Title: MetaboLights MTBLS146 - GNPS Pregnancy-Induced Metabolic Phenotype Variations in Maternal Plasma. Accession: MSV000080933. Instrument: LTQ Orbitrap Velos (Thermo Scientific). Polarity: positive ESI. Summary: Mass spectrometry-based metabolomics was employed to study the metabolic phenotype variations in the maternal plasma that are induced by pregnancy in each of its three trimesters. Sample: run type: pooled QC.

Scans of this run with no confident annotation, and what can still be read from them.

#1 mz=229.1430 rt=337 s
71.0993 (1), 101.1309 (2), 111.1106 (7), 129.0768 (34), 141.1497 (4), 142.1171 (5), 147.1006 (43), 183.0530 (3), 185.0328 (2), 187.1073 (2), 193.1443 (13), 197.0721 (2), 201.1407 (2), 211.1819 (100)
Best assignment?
The ion is C12H21O4+. This scan alone may not settle the call. Much of the strong signal is not assigned to this ion.

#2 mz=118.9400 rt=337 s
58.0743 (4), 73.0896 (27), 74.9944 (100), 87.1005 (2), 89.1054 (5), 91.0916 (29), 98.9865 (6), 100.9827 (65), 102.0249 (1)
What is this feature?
Reads as inorganic or metal-containing ion. This scan alone may not settle the call. (p = 0.78)

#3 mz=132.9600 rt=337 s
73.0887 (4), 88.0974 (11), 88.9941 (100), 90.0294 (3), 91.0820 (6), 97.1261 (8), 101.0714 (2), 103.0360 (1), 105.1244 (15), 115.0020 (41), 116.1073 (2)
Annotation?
Reads as inorganic or metal-containing ion. This scan alone may not settle the call. (p = 0.78)

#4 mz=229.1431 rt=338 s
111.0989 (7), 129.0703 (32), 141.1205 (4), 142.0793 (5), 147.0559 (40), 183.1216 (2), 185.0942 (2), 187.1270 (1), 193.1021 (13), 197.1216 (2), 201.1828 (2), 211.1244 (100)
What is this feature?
Tentative composition C12H21O4+. This scan alone may not settle the call. Much of the strong signal is not assigned to this ion.

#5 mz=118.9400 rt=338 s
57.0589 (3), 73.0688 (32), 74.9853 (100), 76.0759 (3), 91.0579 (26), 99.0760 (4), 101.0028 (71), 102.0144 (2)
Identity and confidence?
Reads as inorganic or metal-containing ion. This scan alone may not settle the call. (p = 0.78)

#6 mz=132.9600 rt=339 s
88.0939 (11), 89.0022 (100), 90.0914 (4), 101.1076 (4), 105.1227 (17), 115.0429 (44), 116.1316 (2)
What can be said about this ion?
Reads as inorganic or metal-containing ion. This scan alone may not settle the call. (p = 0.78)

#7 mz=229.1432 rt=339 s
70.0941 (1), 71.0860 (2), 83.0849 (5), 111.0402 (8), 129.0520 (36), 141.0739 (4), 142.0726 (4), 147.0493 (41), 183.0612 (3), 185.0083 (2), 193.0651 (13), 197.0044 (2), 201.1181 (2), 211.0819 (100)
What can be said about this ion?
Tentative composition C12H21O4+. This scan alone may not settle the call. Much of the strong signal is not assigned to this ion.

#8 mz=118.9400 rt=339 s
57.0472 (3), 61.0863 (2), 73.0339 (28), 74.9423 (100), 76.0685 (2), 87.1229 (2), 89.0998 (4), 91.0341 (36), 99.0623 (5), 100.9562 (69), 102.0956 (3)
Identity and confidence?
Reads as inorganic or metal-containing ion. This scan alone may not settle the call. (p = 0.78)

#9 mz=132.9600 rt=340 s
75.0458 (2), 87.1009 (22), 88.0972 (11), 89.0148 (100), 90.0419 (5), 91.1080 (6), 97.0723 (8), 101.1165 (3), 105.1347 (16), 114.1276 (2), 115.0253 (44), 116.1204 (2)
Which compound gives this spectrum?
Reads as inorganic or metal-containing ion. This scan alone may not settle the call. (p = 0.78)

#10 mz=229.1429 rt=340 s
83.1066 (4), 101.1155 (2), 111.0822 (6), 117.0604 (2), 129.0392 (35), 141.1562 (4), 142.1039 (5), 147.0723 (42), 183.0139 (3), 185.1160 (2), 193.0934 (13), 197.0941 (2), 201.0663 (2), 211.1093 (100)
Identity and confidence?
Tentative composition C12H21O4+. This scan alone may not settle the call. Much of the strong signal is not assigned to this ion.

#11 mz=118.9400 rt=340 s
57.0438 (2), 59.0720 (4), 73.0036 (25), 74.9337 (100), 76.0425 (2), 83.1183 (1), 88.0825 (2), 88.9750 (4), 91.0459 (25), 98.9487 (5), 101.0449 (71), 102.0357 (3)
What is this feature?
Reads as inorganic or metal-containing ion. This scan alone may not settle the call. (p = 0.78)

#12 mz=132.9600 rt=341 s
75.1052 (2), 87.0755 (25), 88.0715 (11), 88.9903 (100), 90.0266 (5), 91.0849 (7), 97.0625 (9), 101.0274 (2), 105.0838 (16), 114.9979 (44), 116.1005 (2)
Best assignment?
Reads as inorganic or metal-containing ion. This scan alone may not settle the call. (p = 0.78)

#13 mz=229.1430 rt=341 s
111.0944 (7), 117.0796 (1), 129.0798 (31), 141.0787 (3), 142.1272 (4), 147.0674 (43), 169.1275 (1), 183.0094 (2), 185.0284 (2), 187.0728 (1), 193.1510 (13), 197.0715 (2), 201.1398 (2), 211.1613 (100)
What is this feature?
The ion is C12H21O4+. This scan alone may not settle the call. Much of the strong signal is not assigned to this ion.

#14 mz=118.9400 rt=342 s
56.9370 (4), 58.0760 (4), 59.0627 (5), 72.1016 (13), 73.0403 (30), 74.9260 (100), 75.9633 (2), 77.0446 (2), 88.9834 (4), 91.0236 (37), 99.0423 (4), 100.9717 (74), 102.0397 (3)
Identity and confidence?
Reads as inorganic or metal-containing ion. This scan alone may not settle the call. (p = 0.78)

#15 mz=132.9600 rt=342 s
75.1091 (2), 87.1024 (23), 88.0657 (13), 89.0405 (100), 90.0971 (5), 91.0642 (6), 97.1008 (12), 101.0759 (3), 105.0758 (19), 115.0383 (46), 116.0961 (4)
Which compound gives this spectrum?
Reads as inorganic or metal-containing ion. This scan alone may not settle the call. (p = 0.78)
